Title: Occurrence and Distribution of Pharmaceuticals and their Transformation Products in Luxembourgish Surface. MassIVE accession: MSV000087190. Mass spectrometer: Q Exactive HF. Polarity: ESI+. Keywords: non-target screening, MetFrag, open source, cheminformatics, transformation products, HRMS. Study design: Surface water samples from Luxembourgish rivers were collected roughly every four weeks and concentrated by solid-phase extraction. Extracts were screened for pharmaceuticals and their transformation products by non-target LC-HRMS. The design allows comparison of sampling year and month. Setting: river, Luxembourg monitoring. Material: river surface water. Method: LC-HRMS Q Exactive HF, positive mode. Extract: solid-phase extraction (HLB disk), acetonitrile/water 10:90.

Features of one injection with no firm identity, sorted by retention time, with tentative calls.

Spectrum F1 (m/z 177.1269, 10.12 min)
[177.1271,100.0] [C12H17O+ precursor] [149.0231,14.8] [59.0492,13.0] [C3H7O+] [159.1165,10.4] [C12H15+ (loss of H2O)] [159.0801,5.1] [149.0959,4.7] [C10H13O+ (loss of C2H4)] [131.0856,4.7] [C10H11+ (loss of C2H6O)] [121.1010,3.8] [C9H13+ (loss of C3H4O)] [135.0803,2.3] [C9H11O+ (loss of C3H6)] [119.0854,2.2] [C9H11+ (loss of C3H6O)] [95.0854,2.1] [C7H11+ (loss of C5H6O)] [135.1165,2.1] [C10H15+ (loss of C2H2O)] [107.0853,2.0] [C8H11+ (loss of C4H6O)] [98.9841,1.8]
Composition C12H17O+; not identified further.

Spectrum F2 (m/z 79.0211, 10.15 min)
[79.0211,100.0] [C2H7OS+ precursor] [63.9977,51.1] [61.0107,18.0] [C2H5S+ (loss of H2O)] [62.0185,4.2]
[M+H]+ of C2H6OS: Dimethyl sulfoxide, C[S+](C)[O-].
Possible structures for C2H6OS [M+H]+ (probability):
  90% Dimethyl sulfoxide, C[S+](C)[O-]
  10% none of these

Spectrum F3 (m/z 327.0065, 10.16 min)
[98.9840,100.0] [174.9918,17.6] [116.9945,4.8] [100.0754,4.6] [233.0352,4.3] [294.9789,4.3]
Ion formula probably C9H19Cl3O4P+. The call may need more than this one scan.

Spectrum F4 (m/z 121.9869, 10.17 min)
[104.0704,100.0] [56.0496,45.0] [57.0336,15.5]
No confident match or formula.

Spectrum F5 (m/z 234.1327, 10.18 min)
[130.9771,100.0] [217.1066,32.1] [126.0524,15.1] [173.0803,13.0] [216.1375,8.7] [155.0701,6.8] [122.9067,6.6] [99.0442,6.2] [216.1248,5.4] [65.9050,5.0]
Ion formula probably C10H20NO5+. The call may need more than this one scan.

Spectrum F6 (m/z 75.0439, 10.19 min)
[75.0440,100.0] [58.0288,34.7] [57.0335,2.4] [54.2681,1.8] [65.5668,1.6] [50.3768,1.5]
C3H7O2+; most likely C3H6O2 as [M+H]+. No structure assigned.

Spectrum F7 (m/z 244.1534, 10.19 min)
[121.0646,100.0] [C8H9O+] [165.0908,68.6] [C10H13O2+ (loss of C2H9NO2)] [89.0596,62.4] [C4H9O2+] [227.1274,21.3] [C12H19O4+ (loss of NH3)] [209.9604,16.2] [133.0858,15.2] [C6H13O3+] [139.0749,9.9] [C8H11O2+] [244.1556,8.8] [C12H22NO4+ precursor] [212.0590,8.2] [195.9663,8.0] [147.0803,6.4] [C10H11O+ (loss of C2H11NO3)] [93.0698,5.8] [C7H9+] [158.9353,5.7] [90.1025,5.4]
[M+NH4]+ of C12H18O4; best candidate, uncertain: 2-[2-(2-phenoxyethoxy)ethoxy]ethanol, OCCOCCOCCOc1ccccc1. Class: Phenol ethers.
Possible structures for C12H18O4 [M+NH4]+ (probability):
  62% 2-[2-(2-phenoxyethoxy)ethoxy]ethanol, OCCOCCOCCOc1ccccc1
  38% none of these

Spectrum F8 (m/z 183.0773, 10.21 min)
[121.0646,100.0] [98.9841,83.8] [H4O4P+ (loss of C6H12)] [127.0153,81.2] [C2H8O4P+ (loss of C4H8)] [155.0465,32.3] [C4H12O4P+ (loss of C2H4)] [93.0698,24.8] [89.0596,22.8] [105.0334,19.1] [165.0907,16.3] [123.0802,14.1] [95.0490,13.3] [C6H7O+ (loss of H9O3P)] [183.0799,12.6] [C6H16O4P+ precursor] [95.0854,11.7] [150.9688,9.8] [137.0958,9.3]
Composition C6H16O4P+; not identified further.

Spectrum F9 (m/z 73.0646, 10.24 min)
[55.0543,100.0] [C4H7+ (loss of H2O)] [73.0647,86.5] [C4H9O+ precursor]
C4H9O+; most likely C4H8O as [M+H]+. No structure assigned. Class: Organooxygen compounds.
Possible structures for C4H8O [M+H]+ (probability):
  47% Butanone, CCC(C)=O
  11% 2-methylpropanal, CC(C)C=O
  42% none of these

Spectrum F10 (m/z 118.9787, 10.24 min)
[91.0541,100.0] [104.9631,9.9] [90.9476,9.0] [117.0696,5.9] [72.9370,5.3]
No annotation.

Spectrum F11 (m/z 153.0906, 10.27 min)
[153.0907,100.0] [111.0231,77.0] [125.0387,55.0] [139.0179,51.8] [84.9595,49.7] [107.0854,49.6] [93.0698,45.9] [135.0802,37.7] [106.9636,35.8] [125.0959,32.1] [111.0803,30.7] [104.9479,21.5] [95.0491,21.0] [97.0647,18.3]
Composition C9H13O2+; not identified further.

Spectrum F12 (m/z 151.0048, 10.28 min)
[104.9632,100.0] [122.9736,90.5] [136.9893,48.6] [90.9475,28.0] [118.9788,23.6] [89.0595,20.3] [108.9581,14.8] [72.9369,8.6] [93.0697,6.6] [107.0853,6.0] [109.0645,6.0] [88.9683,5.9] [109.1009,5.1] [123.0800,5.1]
Likely inorganic or metal-containing ion.

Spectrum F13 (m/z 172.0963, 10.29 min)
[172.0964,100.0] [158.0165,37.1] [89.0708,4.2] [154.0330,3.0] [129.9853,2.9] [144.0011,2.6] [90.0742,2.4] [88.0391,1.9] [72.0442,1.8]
Ion formula probably C8H14NO3+. Another ion of the same compound would help confirm this.

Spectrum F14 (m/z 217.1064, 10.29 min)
[217.1060,100.0] [C10H17O5+ precursor] [155.0699,99.7] [C8H11O3+ (loss of C2H6O2)] [173.0805,75.0] [C8H13O4+ (loss of C2H4O)] [111.0438,38.6] [C6H7O2+] [189.0866,21.4] [129.0543,17.5] [C6H9O3+ (loss of C4H8O2)] [102.0548,12.6] [89.0595,12.5] [C4H9O2+] [199.0960,9.9] [C10H15O4+ (loss of H2O)] [101.0595,8.4] [C5H9O2+] [143.0813,5.3] [83.0490,5.2] [C5H7O+] [83.0854,4.7] [C6H11+]
[M+H]+ of C10H16O5; a weak lead is Lactone G (AA-DEG), O=C1CCCCC(=O)OCCOCCO1 or something close to it.
Possible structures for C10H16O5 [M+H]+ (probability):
  47% Lactone G (AA-DEG), O=C1CCCCC(=O)OCCOCCO1
  53% none of these

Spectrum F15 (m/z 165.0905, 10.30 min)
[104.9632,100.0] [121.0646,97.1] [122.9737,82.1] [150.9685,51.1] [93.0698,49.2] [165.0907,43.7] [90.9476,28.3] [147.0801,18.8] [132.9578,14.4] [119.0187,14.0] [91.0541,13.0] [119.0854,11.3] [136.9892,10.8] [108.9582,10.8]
Ion formula probably C10H13O2+. Some main peaks are unassigned, so the spectrum may be mixed.

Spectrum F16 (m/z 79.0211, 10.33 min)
[79.0211,100.0] [C2H7OS+ precursor] [63.9977,50.1] [61.0107,19.0] [C2H5S+ (loss of H2O)] [62.0185,4.4]
[M+H]+ of C2H6OS: Dimethyl sulfoxide, C[S+](C)[O-].
Possible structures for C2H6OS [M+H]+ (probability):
  90% Dimethyl sulfoxide, C[S+](C)[O-]
  10% none of these

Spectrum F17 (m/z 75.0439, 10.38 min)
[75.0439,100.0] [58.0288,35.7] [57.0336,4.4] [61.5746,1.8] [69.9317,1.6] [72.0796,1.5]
Composition C3H7O2+; not identified further.

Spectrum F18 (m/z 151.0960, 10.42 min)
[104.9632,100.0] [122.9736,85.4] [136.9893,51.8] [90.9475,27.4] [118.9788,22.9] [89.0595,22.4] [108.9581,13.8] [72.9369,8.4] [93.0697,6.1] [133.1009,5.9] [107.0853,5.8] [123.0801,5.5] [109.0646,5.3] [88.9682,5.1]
C6H15O4+; most likely C6H14O4 as [M+H]+. No structure assigned. Some main peaks are unassigned, so the spectrum may be mixed.

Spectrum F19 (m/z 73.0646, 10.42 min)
[55.0543,100.0] [C4H7+ (loss of H2O)] [73.0646,83.2] [C4H9O+ precursor] [53.0023,5.6]
C4H9O+; most likely C4H8O as [M+H]+. No structure assigned. Class: Organooxygen compounds.
Possible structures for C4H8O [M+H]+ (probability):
  47% Butanone, CCC(C)=O
  11% 2-methylpropanal, CC(C)C=O
  42% none of these

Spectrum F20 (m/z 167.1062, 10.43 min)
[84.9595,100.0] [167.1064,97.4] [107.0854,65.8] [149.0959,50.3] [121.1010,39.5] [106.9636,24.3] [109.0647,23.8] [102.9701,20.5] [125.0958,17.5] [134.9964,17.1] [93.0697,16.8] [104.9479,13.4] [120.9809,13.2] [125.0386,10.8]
Composition C10H15O2+; not identified further. This scan alone may not settle the call.

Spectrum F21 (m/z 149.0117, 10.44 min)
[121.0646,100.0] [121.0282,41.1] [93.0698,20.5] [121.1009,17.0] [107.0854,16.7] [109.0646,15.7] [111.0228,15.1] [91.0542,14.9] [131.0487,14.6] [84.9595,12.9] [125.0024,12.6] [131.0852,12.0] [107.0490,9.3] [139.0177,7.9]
Unknown.

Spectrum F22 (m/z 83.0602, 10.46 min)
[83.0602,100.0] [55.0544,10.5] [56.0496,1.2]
C4H7N2+; most likely C4H6N2 as [M+H]+. No structure assigned.

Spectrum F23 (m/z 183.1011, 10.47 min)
[121.0646,100.0] [C8H9O+ (loss of C2H6O2)] [98.9840,82.8] [127.0153,82.7] [183.1011,40.4] [C10H15O3+ precursor] [155.0465,31.0] [93.0698,26.7] [C7H9+ (loss of C3H6O3)] [89.0596,24.7] [C4H9O2+ (loss of C6H6O)] [123.0803,21.2] [C8H11O+ (loss of C2H4O2)] [165.0908,20.8] [C10H13O2+ (loss of H2O)] [99.0439,16.1] [C5H7O2+ (loss of C5H8O)] [105.0334,15.6] [C7H5O+ (loss of C3H10O2)] [95.0490,14.8] [C6H7O+ (loss of C4H8O2)] [137.0957,12.6] [C9H13O+ (loss of CH2O2)] [95.0854,10.2] [C7H11+ (loss of C3H4O3)]
C10H15O3+; most likely C10H14O3 as [M+H]+. No structure assigned.
Possible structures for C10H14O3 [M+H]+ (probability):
  23% 2-(2-phenoxyethoxy)ethanol, OCCOCCOc1ccccc1
  77% none of these

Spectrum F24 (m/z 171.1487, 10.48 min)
[171.1486,100.0] [C9H19N2O+ precursor] [89.0708,41.5] [C3H9N2O+ (loss of C6H10)] [157.0175,24.5] [72.0443,15.8] [C3H6NO+ (loss of C6H13N)] [57.0699,5.6] [C4H9+] [153.0908,5.5] [83.0854,5.2] [C6H11+ (loss of C3H8N2O)] [125.0960,4.6] [C8H13O+ (loss of CH6N2)] [73.0283,4.0] [111.0801,2.9] [C7H11O+ (loss of C2H8N2)] [87.0439,2.8] [69.0698,2.3] [C5H9+] [93.0697,1.8] [C7H9+ (loss of C2H10N2O)] [107.0852,1.8] [C8H11+ (loss of CH8N2O)]
[M+H]+ of C9H18N2O; a weak lead is 3-Cyclohexyl-1,1-dimethylurea, CN(C)C(=O)NC1CCCCC1 or something close to it.
Possible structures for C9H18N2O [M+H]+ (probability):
  29% 3-Cyclohexyl-1,1-dimethylurea, CN(C)C(=O)NC1CCCCC1
  71% none of these

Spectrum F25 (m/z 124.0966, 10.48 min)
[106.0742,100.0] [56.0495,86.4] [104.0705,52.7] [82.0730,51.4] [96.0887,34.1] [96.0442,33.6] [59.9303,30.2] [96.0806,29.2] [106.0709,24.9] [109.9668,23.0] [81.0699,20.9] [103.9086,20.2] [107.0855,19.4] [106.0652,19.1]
Not annotated.

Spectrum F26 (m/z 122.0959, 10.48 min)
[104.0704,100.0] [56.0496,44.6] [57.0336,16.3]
Composition C8H12N+; not identified further.

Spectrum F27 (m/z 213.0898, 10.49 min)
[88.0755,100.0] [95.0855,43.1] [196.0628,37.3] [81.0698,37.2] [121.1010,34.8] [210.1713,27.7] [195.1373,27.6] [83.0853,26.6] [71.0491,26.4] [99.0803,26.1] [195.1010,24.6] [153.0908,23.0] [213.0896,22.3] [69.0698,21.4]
Precursor loses NH3 to 196.0628. Low-mass fragments fit 121.1010 C9H13+, 99.0803 C6H11O+, 95.0855 C7H11+, 88.0755 C4H10NO+, 83.0853 C6H11+, 81.0698 C6H9+, 71.0491 C4H7O+, 69.0698 C5H9+.

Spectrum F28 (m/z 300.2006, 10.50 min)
[89.0595,100.0] [C4H9O2+] [133.0856,66.2] [C6H13O3+] [177.1117,18.6] [283.1743,15.9] [C12H27O7+ (loss of NH3)] [227.0578,9.3] [195.1224,4.2] [C8H19O5+]
Likely Hexaethylene glycol, OCCOCCOCCOCCOCCOCCO (C12H26O7, [M+NH4]+).
Possible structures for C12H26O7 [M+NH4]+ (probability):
  80% Hexaethylene glycol, OCCOCCOCCOCCOCCOCCO
  20% none of these

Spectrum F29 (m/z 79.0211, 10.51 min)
[79.0211,100.0] [C2H7OS+ precursor] [63.9977,51.6] [61.0107,19.1] [C2H5S+ (loss of H2O)] [62.0185,4.5]
[M+H]+ of C2H6OS: Dimethyl sulfoxide, C[S+](C)[O-].
Possible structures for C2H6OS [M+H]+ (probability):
  90% Dimethyl sulfoxide, C[S+](C)[O-]
  10% none of these
